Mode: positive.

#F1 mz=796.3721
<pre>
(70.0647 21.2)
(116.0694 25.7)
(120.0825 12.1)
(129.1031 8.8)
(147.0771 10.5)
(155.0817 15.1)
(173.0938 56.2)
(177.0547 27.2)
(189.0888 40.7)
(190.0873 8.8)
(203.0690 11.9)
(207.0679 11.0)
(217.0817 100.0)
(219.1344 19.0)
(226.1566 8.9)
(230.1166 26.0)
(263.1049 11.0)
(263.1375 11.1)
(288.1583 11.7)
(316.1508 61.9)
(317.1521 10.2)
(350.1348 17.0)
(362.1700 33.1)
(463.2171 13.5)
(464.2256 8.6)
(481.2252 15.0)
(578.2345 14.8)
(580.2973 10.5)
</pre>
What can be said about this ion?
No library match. Formula: undetermined. Small ions: 155.0817 C7H11N2O2+, 70.0647 C4H8N+. Possible markers: 70.0647 (proline immonium). RT = 219 s

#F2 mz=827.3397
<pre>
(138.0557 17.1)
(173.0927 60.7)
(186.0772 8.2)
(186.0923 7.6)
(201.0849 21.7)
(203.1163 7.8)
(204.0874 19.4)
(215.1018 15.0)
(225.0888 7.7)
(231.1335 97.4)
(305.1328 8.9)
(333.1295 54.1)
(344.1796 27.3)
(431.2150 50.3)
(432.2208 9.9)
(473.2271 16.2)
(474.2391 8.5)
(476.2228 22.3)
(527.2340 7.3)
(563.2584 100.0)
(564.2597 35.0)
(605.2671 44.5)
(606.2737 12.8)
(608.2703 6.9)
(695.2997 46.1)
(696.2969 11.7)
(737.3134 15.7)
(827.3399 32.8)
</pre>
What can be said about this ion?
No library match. Formula: undetermined. Neutral losses: C5H8O4 to 695.2997. Small ions: 173.0927 C7H13N2O3+. RT = 150 s

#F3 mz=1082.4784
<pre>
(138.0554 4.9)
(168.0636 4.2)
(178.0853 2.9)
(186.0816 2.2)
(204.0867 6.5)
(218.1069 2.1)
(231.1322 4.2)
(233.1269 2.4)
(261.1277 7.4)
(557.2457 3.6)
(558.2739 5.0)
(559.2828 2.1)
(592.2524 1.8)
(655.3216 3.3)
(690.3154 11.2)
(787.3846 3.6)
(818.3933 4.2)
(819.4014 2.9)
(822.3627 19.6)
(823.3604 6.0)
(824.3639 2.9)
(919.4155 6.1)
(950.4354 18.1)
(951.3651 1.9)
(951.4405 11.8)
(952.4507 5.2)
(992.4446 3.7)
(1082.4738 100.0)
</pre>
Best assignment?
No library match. Formula: undetermined. Neutral losses: C5H8O4 to 950.4354. Small ions: 138.0554 C7H8NO2+. RT = 169 s

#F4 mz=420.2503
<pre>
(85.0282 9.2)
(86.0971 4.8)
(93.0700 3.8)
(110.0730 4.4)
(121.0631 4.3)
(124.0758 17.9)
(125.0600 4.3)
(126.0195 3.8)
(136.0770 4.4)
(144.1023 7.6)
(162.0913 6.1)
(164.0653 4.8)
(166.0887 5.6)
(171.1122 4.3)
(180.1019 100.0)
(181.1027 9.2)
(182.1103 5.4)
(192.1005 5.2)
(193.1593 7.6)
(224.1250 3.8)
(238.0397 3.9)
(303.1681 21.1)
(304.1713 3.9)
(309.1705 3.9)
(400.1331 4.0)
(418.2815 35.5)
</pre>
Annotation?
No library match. Formula: undetermined. Small ions: 144.1023 C7H14NO2+, 124.0758 C7H10NO+, 85.0282 C4H5O2+. RT = 231 s

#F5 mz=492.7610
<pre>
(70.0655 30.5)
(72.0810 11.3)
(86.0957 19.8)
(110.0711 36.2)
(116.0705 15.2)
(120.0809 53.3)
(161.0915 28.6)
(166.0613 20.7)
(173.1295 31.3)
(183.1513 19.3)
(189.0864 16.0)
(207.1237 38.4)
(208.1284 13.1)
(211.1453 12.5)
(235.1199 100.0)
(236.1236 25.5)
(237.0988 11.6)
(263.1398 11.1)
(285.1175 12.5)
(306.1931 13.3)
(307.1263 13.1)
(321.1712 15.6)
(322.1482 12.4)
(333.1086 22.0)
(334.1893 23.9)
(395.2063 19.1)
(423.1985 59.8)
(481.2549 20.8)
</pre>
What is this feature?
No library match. Formula: undetermined. Small ions: 120.0809 C8H10N+, 116.0705 C5H10NO2+, 110.0711 C5H8N3+, 72.0810 C4H10N+, 70.0655 C4H8N+. Possible markers: 120.0809 (phenylalanine immonium), 110.0711 (histidine immonium), 70.0655 (proline immonium). RT = 213 s

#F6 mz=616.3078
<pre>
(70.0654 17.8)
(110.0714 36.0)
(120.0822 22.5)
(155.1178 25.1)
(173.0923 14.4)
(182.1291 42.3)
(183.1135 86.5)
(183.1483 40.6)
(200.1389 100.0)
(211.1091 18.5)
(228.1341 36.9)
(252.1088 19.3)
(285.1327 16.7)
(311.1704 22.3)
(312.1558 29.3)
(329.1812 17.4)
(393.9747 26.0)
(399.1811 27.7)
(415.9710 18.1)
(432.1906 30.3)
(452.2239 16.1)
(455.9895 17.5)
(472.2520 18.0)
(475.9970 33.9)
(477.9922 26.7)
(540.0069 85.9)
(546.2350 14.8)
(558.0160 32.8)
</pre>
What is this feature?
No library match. Formula: undetermined. Small ions: 173.0923 C7H13N2O3+, 155.1178 C8H15N2O+, 110.0714 C5H8N3+, 70.0654 C4H8N+. Possible markers: 110.0714 (histidine immonium), 70.0654 (proline immonium). RT = 226 s

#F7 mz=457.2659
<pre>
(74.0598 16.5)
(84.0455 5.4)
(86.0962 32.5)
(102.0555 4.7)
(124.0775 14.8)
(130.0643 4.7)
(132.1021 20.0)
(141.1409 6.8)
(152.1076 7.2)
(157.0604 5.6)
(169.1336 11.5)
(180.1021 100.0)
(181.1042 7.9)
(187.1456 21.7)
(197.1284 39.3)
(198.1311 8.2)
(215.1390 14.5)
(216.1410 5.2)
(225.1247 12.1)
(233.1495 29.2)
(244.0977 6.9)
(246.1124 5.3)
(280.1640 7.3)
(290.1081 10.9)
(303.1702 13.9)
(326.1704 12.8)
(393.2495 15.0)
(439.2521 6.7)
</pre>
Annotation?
Ion C21H37N4O7+, likely [M+H]+ of C21H36N4O7; structure open. Estimated probability 0.74. RT = 234 s.
Assigned peaks: 393.2495: C20H33N4O4+ loss of CH2O2 + H2O | 326.1704: C15H24N3O5+ | 246.1124: C14H16NO3+ | 244.0977: C14H14NO3+ | 233.1495: C10H21N2O4+ | 215.1390: C10H19N2O3+ | 197.1284: C10H17N2O2+ | 180.1021: C10H14NO2+ | 169.1336: C9H17N2O+ | 157.0604: C6H9N2O3+ | 152.1076: C9H14NO+ | 132.1021: C6H14NO2+ | 130.0643: C9H8N+ | 102.0555: C4H8NO2+ | 86.0962: C5H12N+ | 74.0598: C3H8NO+

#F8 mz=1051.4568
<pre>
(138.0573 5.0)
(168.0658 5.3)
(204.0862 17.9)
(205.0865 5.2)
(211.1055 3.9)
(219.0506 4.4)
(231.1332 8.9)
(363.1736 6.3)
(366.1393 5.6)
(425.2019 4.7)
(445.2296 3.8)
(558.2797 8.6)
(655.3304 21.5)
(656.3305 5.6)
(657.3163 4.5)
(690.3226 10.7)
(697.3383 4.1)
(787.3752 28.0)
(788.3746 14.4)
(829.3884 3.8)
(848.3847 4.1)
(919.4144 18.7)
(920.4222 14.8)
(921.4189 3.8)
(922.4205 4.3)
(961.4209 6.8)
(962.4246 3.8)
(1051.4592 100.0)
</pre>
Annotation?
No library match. Formula: undetermined. Neutral losses: C5H8O4 to 919.4144. Small ions: 168.0658 C8H10NO3+. RT = 150 s

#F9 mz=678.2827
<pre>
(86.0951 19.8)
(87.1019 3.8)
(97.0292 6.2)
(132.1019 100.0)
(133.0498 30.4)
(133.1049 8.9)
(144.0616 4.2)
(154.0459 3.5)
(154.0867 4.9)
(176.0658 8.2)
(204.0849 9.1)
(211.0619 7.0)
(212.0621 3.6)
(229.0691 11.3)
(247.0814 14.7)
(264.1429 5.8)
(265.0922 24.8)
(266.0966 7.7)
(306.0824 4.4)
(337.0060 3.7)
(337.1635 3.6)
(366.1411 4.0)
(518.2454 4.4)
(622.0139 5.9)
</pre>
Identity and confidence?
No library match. Formula: undetermined. Small ions: 133.0498 C5H9O4+, 132.1019 C6H14NO2+. RT = 32 s

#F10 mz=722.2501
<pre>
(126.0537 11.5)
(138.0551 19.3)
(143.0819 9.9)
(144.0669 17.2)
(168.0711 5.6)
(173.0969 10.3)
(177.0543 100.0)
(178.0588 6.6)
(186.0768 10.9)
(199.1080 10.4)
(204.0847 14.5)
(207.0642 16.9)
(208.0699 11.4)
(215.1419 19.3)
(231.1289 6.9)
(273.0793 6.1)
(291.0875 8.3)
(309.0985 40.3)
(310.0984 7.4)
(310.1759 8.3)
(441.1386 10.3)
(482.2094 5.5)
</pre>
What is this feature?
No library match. Formula: undetermined. Small ions: 143.0819 C6H11N2O2+, 138.0551 C7H8NO2+. RT = 168 s

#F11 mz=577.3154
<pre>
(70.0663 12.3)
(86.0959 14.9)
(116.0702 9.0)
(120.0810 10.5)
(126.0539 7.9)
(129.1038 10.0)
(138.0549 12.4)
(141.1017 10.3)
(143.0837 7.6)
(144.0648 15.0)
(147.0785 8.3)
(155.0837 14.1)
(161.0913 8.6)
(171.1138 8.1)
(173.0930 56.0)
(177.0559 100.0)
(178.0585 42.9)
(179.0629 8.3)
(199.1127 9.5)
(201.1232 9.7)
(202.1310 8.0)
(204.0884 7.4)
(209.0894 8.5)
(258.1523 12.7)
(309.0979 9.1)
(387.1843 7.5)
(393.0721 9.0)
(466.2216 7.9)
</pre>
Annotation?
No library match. Formula: undetermined. Small ions: 138.0549 C7H8NO2+, 120.0810 C8H10N+, 116.0702 C5H10NO2+. RT = 185 s

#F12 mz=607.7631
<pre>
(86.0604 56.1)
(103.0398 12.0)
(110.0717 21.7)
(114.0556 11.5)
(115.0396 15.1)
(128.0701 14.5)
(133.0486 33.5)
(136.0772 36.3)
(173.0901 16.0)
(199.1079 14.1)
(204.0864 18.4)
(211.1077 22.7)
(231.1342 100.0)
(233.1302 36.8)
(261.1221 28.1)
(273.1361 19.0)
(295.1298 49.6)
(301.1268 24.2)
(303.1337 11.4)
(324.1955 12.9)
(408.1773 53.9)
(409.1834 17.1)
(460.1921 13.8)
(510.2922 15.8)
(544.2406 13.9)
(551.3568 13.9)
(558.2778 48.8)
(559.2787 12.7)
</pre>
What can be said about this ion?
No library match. Formula: undetermined. Small ions: 115.0396 C5H7O3+, 114.0556 C5H8NO2+, 110.0717 C5H8N3+, 86.0604 C4H8NO+. Possible markers: 110.0717 (histidine immonium). RT = 162 s

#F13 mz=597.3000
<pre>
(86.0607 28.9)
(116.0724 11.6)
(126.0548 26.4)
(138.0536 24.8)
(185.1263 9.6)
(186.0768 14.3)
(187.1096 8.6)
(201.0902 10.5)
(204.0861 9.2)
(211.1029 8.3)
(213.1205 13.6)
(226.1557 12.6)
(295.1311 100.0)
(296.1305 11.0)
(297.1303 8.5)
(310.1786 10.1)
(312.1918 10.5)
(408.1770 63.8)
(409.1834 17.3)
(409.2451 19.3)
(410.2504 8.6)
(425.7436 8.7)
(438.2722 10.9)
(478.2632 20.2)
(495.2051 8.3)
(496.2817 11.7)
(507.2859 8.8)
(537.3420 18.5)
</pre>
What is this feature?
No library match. Formula: undetermined. Small ions: 126.0548 C6H8NO2+. RT = 155 s

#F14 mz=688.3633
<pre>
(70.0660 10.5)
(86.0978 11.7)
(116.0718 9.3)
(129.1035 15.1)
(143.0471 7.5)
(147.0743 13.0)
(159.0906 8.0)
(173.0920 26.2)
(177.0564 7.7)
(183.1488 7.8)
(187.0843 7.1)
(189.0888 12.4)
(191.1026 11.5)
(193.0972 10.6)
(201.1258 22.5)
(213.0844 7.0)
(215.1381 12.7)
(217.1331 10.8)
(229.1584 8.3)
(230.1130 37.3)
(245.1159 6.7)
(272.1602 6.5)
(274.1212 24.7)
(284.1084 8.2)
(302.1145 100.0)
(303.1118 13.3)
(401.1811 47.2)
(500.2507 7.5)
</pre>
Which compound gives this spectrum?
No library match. Formula: undetermined. Small ions: 173.0920 C7H13N2O3+. RT = 214 s

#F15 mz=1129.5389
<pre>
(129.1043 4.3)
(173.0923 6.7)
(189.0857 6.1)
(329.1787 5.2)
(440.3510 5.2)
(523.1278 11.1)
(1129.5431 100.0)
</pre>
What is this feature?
Ion formula C53H86NaO24+; adduct and structure open. Another ion of the same compound would help confirm this. RT = 248 s

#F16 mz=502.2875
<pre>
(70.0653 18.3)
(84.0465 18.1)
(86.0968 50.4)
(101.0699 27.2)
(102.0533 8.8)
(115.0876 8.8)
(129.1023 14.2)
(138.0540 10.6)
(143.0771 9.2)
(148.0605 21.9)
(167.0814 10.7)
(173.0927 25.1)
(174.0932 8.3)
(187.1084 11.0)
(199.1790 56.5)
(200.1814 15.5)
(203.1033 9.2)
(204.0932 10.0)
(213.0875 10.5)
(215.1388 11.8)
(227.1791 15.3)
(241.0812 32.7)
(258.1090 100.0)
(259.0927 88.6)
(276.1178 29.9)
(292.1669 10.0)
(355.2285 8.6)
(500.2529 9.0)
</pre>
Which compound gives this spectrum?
Ion C22H40N5O8+, likely [M+H]+ of C22H39N5O8; structure open. Estimated probability 0.71. RT = 158 s.
Assigned peaks: 259.0927: C10H15N2O6+ | 258.1090: C10H16N3O5+ | 227.1791: C17H23+ | 215.1388: C10H19N2O3+ | 213.0875: C9H13N2O4+ | 203.1033: C8H15N2O4+ | 187.1084: C8H15N2O3+ | 173.0927: C7H13N2O3+ | 167.0814: C8H11N2O2+ | 148.0605: C5H10NO4+ | 138.0540: C5H6N4O+• | 129.1023: C6H13N2O+ | 115.0876: C5H11N2O+ | 86.0968: C5H12N+ | 70.0653: C4H8N+

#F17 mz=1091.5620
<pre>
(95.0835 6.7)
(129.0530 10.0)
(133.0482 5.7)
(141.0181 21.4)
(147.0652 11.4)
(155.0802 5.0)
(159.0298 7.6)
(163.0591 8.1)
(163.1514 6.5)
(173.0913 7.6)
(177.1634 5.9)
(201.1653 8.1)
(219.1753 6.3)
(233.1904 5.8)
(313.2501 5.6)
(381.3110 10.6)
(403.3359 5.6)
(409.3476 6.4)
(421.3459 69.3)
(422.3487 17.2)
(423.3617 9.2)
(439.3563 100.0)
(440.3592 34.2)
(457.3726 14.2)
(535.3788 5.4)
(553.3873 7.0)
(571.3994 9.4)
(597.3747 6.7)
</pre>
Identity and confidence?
Best ion formula, uncertain: C53H87O23+. The call may need more than this one scan. Estimated probability 0.61. RT = 251 s.
Assigned peaks: 439.3563: C30H47O2+ | 423.3617: C30H47O+ | 421.3459: C30H45O+ | 409.3476: C29H45O+ | 403.3359: C30H43+ | 233.1904: C16H25O+ | 219.1753: C15H23O+ | 177.1634: C13H21+ | 159.0298: C6H7O5+ | 147.0652: C6H11O4+ | 141.0181: C6H5O4+

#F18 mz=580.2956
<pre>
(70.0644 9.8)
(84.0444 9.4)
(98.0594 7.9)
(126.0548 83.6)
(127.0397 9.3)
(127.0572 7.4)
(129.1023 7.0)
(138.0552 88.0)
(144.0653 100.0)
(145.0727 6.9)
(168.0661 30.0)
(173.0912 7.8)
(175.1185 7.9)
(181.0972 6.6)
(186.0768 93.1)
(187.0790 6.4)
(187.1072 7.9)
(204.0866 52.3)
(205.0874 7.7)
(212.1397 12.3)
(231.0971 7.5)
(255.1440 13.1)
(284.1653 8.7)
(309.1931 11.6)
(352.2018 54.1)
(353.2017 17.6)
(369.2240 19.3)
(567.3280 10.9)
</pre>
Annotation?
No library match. Formula: undetermined. Small ions: 168.0661 C8H10NO3+, 144.0653 C6H10NO3+, 138.0552 C7H8NO2+, 129.1023 C6H13N2O+, 126.0548 C6H8NO2+, 84.0444 C4H6NO+. RT = 158 s

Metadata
Sample origin: Acinonyx jubatus
Acquired on: maXis
Study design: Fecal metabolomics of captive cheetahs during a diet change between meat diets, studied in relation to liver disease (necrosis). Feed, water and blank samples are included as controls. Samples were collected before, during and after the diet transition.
Treatment: original diet (Special Beef)
Method: C18 positive ESI maXis
Health: healthy
Material: feces
Study: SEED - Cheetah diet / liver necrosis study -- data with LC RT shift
